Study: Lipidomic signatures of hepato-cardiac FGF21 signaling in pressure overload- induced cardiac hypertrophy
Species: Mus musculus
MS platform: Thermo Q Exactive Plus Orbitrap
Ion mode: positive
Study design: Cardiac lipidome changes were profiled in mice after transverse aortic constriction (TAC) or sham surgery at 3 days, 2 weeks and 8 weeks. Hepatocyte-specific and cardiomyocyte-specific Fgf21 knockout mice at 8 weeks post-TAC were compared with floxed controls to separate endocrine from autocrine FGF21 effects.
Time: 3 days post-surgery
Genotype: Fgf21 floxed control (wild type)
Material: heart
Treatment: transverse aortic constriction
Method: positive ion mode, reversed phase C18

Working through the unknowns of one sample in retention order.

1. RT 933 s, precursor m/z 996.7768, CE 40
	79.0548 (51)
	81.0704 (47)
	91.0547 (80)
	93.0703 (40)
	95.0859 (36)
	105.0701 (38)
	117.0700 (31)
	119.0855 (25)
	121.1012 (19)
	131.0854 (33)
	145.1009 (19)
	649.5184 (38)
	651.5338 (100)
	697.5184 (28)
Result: Tentative composition C65H104NO6+. The spectrum may be mixed.

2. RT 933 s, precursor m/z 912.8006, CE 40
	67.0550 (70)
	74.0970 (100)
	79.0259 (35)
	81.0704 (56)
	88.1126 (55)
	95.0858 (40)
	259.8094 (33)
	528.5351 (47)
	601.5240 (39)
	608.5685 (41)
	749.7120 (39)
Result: Tentative composition C58H106NO6+. Class: Glycerolipids.
Peaks:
  601.5240 = C39H69O4+
  528.5351 = C33H70NO3+
  95.0858 = C7H11+
  81.0704 = C6H9+
  67.0550 = C5H7+

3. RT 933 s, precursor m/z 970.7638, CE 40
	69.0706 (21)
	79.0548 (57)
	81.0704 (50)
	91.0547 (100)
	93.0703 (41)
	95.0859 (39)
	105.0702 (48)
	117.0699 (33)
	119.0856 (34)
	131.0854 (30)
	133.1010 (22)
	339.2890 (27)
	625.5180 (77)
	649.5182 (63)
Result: Small ions: 133.1010 C10H13+, 131.0854 C10H11+, 119.0856 C9H11+, 117.0699 C9H9+, 105.0702 C8H9+, 95.0859 C7H11+, 93.0703 C7H9+, 91.0547 C7H7+, 81.0704 C6H9+, 79.0548 C6H7+, 69.0706 C5H9+. The spectrum may be mixed.

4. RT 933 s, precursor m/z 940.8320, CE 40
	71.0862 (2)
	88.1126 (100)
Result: Tentative composition C60H110NO6+. Class: Glycerolipids.

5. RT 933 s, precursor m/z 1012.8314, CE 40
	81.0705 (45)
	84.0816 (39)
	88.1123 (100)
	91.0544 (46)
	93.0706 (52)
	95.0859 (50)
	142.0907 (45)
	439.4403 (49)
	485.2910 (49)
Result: Tentative composition C66H110NO6+. Class: Glycerolipids.
Peaks:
  485.2910 = C29H41O6+
  95.0859 = C7H11+
  93.0706 = C7H9+
  91.0544 = C7H7+
  81.0705 = C6H9+

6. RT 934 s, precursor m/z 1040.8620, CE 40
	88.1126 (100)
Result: Tentative composition C66H115NNaO6+. Another ion of the same compound would help confirm this.
Peaks:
  88.1126 = C5H14N+

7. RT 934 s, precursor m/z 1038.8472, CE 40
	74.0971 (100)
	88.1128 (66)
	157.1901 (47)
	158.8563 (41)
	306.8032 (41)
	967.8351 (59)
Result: Tentative composition C68H112NO6+. A better scan would help confirm this.
Peaks:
  967.8351 = C65H109NO4+•

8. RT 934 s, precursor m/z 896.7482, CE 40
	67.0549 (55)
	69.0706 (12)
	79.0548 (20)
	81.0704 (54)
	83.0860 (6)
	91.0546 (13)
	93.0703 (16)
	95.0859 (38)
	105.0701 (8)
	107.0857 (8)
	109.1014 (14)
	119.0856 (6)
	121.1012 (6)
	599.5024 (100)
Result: Small ions: 121.1012 C9H13+, 119.0856 C9H11+, 109.1014 C8H13+, 107.0857 C8H11+, 105.0701 C8H9+, 95.0859 C7H11+, 93.0703 C7H9+, 91.0546 C7H7+, 83.0860 C6H11+, 81.0704 C6H9+, 79.0548 C6H7+, 69.0706 C5H9+, 67.0549 C5H7+. The spectrum may be mixed.
